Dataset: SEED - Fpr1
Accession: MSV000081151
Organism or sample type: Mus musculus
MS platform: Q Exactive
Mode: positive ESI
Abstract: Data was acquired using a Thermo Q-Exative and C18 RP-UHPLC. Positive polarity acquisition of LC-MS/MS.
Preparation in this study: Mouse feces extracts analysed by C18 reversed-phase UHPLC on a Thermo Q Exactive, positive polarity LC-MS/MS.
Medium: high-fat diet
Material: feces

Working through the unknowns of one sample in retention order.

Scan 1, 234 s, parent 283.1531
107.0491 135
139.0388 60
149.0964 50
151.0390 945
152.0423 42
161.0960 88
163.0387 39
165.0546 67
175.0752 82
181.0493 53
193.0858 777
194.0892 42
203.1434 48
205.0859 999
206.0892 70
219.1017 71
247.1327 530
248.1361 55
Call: Likely formula C15H22O5 ([M+H]+, ion C15H23O5+). Confidence 0.88.
Peak formulas, by exact mass: m/z 107.0491 C7H7O+ (C8H16O4 lost); m/z 139.0388 C7H7O3+ (C8H16O2 lost); m/z 149.0964 C10H13O+ (C5H10O4 lost); m/z 151.0390 C8H7O3+ (C7H16O2 lost); m/z 161.0960 C11H13O+ (C4H10O4 lost); m/z 165.0546 C9H9O3+ (C6H14O2 lost); m/z 181.0493 C9H9O4+ (C6H14O lost); m/z 193.0858 C11H13O3+ (C4H10O2 lost); m/z 203.1434 C14H19O+ (CH4O4 lost); m/z 205.0859 C12H13O3+ (C3H10O2 lost); m/z 219.1017 C13H15O3+ (C2H8O2 lost); m/z 247.1327 C15H19O3+ (2 H2O lost)

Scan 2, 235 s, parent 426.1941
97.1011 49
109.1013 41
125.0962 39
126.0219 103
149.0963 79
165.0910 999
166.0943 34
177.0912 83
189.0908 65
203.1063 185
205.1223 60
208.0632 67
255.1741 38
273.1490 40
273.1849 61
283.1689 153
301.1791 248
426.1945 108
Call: Likely formula C21H31NO6S ([M+H]+, ion C21H32NO6S+). Confidence 0.83.
Peak formulas, by exact mass: m/z 97.1011 C7H13+; m/z 109.1013 C8H13+; m/z 126.0219 C2H8NO3S+; m/z 149.0963 C10H13O+; m/z 165.0910 C10H13O2+; m/z 177.0912 C11H13O2+; m/z 189.0908 C12H13O2+; m/z 203.1063 C13H15O2+; m/z 205.1223 C13H17O2+; m/z 208.0632 C7H14NO4S+; m/z 273.1490 C17H21O3+ (C4H11NO3S lost); m/z 273.1849 C18H25O2+ (C3H7NO4S lost); m/z 283.1689 C19H23O2+ (C2H9NO4S lost); m/z 301.1791 C19H25O3+ (C2H7NO3S lost); m/z 426.1945 C21H32NO6S+ precursor

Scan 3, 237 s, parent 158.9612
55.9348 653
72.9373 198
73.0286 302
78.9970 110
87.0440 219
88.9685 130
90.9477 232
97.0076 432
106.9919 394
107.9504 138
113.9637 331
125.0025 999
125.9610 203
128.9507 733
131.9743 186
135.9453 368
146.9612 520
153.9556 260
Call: Reads as inorganic or metal-containing ion. Confidence 0.80.

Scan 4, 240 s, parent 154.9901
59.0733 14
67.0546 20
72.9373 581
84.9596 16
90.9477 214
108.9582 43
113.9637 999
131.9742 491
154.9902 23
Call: Reads as inorganic or metal-containing ion. Confidence 0.80.

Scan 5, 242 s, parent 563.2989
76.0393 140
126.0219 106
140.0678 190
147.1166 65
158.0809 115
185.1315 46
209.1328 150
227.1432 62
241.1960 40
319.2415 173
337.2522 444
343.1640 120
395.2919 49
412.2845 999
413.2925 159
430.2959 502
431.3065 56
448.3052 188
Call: The ion is C26H47N2O9S+.

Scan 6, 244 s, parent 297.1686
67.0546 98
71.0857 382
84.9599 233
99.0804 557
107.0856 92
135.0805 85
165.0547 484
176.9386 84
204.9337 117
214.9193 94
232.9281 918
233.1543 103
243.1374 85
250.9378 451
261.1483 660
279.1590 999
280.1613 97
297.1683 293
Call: Mass differences fit H2O to 279.1590, 2 H2O to 261.1483. Low-mass fragments fit 135.0805 C9H11O+, 107.0856 C8H11+, 99.0804 C6H11O+, 71.0857 C5H11+, 67.0546 C5H7+.

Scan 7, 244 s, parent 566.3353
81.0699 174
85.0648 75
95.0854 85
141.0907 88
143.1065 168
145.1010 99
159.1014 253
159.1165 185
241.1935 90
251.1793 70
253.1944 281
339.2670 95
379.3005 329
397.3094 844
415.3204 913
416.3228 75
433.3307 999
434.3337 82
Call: Likely formula C27H48O9S ([M+NH4]+, ion C27H52NO9S+).

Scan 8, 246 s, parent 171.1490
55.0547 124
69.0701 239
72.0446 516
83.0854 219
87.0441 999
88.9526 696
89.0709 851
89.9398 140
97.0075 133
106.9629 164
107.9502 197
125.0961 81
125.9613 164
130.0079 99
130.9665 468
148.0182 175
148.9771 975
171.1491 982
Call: Likely formula C9H18N2O ([M+H]+, ion C9H19N2O+). Some main peaks are unassigned, so the spectrum may be mixed.

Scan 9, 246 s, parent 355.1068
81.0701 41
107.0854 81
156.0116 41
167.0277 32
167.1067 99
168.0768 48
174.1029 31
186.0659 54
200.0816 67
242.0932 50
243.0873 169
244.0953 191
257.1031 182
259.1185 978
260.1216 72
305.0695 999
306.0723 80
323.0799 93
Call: Likely formula C14H18N4O5S ([M+H]+, ion C14H19N4O5S+). Confidence 0.84.
Peak formulas, by exact mass: m/z 81.0701 C6H9+; m/z 107.0854 C8H11+; m/z 156.0116 C6H6NO2S+ (C8H13N3O3 lost); m/z 167.1067 C10H15O2+ (C4H4N4O3S lost); m/z 168.0768 C7H10N3O2+ (C7H9NO3S lost); m/z 186.0659 C10H8N3O+ (C4H11NO4S lost); m/z 200.0816 C11H10N3O+ (C3H9NO4S lost); m/z 242.0932 C13H12N3O2+ (CH7NO3S lost); m/z 243.0873 C12H11N4O2+ (C2H8O3S lost); m/z 244.0953 C12H12N4O2+•; m/z 257.1031 C13H13N4O2+ (CH6O3S lost); m/z 259.1185 C13H15N4O2+ (CH4O3S lost); m/z 305.0695 C13H13N4O3S+ (CH6O2 lost); m/z 323.0799 C13H15N4O4S+ (CH4O lost)

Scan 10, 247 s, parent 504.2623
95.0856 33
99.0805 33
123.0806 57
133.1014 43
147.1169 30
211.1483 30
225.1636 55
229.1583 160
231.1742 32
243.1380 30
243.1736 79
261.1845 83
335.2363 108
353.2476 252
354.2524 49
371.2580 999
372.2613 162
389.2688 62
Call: The ion is C24H42NO8S+.

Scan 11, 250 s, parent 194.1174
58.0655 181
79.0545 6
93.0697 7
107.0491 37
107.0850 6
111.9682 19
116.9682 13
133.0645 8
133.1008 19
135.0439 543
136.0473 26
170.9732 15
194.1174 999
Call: Tentatively (4-carboxyphenyl)methyl-trimethylazanium, C[N+](C)(C)Cc1ccc(C(=O)O)cc1 (C11H16NO2, [M]+). Confidence 0.58.
Ranked candidates for C11H16NO2 [M]+: (4-carboxyphenyl)methyl-trimethylazanium, C[N+](C)(C)Cc1ccc(C(=O)O)cc1, p=0.58; (3-carboxyphenyl)methyl-trimethylazanium, C[N+](C)(C)Cc1cccc(C(=O)O)c1, p=0.06; none of these, p=0.36
Peak formulas, by exact mass: m/z 58.0655 C3H8N+ (C8H8O2 lost); m/z 107.0491 C7H7O+ (C4H9NO lost); m/z 135.0439 C8H7O2+ (C3H9N lost); m/z 194.1174 C11H16NO2+ precursor

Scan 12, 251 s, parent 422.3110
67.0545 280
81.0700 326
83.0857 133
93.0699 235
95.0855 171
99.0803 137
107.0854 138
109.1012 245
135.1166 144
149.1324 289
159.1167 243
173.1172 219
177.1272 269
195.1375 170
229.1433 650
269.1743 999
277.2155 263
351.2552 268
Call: The ion is C21H44NO7+. Likely class: Fatty Acyls. Confidence 0.97.
Peak formulas, by exact mass: m/z 67.0545 C5H7+; m/z 81.0700 C6H9+; m/z 83.0857 C6H11+; m/z 93.0699 C7H9+; m/z 95.0855 C7H11+; m/z 99.0803 C6H11O+; m/z 107.0854 C8H11+; m/z 109.1012 C8H13+; m/z 135.1166 C10H15+; m/z 149.1324 C11H17+; m/z 159.1167 C12H15+; m/z 173.1172 C9H17O3+; m/z 177.1272 C12H17O+; m/z 195.1375 C12H19O2+; m/z 229.1433 C12H21O4+ (C9H23NO3 lost); m/z 277.2155 C18H29O2+ (C3H15NO5 lost)

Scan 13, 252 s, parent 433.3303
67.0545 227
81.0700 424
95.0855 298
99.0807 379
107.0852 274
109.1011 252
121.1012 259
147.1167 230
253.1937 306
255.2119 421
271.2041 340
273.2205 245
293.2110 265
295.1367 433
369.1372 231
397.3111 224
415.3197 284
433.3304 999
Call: The ion is C27H45O4+. Confidence 1.00.
Peak formulas, by exact mass: m/z 67.0545 C5H7+; m/z 81.0700 C6H9+; m/z 95.0855 C7H11+; m/z 99.0807 C6H11O+; m/z 107.0852 C8H11+; m/z 109.1011 C8H13+; m/z 121.1012 C9H13+; m/z 147.1167 C11H15+; m/z 273.2205 C19H29O+ (C8H16O3 lost); m/z 293.2110 C18H29O3+ (C9H16O lost); m/z 397.3111 C27H41O2+ (2 H2O lost); m/z 415.3197 C27H43O3+ (H2O lost); m/z 433.3304 C27H45O4+ precursor

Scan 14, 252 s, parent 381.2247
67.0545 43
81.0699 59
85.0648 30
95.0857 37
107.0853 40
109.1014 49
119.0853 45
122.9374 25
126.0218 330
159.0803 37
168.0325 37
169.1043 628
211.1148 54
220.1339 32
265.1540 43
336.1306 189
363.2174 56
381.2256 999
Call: Tentative composition C19H34NaO6+. Another ion of the same compound would help confirm this. Some main peaks are unassigned, so the spectrum may be mixed.

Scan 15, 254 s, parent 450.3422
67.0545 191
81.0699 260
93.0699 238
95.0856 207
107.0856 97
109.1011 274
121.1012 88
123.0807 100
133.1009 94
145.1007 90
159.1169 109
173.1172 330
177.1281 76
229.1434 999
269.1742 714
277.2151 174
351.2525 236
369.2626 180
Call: Formula candidates: C23H48NO7+ 0.57. If C23H48NO7+: fragments: 369.2626 C21H37O5+, 351.2525 C21H35O4+, 229.1434 C12H21O4+, 177.1281 C12H17O+, 173.1172 C9H17O3+, 159.1169 C12H15+, 145.1007 C11H13+, 133.1009 C10H13+, 123.0807 C8H11O+, 121.1012 C9H13+, 109.1011 C8H13+, 107.0856 C8H11+, 95.0856 C7H11+, 93.0699 C7H9+, 81.0699 C6H9+, 67.0545 C5H7+.
